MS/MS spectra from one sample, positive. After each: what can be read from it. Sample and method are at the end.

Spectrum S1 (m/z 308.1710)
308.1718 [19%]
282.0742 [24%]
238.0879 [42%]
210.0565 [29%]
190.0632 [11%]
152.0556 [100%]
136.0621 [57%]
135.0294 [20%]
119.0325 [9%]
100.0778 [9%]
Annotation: Unassigned. RT 3.1 min.

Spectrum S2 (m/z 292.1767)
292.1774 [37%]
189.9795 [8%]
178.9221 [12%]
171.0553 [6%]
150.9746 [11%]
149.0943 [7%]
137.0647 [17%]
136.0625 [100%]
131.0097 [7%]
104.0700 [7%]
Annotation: By mass alone: 104.0700 C4H10NO2+. RT 3.2 min.

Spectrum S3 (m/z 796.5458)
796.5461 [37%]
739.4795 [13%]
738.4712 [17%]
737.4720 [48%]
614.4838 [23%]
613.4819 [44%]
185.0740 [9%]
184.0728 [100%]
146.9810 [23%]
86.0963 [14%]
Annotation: Ion formula probably C42H80NNaO9P+. (p = 0.64). RT 9.7 min.
Peaks:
- 796.5461 C42H80NNaO9P+ (precursor)
- 738.4712 C38H70NNaO9P+ (C4H10 lost)
- 737.4720 C39H71NaO9P+ (C3H9N lost)
- 146.9810 C2H5NaO4P+
- 86.0963 C5H12N+

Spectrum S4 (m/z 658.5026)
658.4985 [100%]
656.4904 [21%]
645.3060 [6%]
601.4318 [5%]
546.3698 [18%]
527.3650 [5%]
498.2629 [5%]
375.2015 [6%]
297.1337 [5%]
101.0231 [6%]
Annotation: By mass alone: 101.0231 C4H5O3+. Tentative formulas, best first: C40H68NO6+, score 0.13. RT 11.0 min.

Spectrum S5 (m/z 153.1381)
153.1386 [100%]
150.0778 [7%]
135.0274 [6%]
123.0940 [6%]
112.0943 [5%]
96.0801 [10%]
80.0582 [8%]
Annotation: Composition C9H17N2+; not identified further. RT 12.5 min.

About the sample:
MS platform: impact
Study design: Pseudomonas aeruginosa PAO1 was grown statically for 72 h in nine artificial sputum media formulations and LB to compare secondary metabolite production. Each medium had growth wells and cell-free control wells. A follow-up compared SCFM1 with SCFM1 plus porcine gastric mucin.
Time: 72 h
Setting: static 24-well plate, 37 C
Run type: medium control
Medium: Soothill artificial sputum medium
Project: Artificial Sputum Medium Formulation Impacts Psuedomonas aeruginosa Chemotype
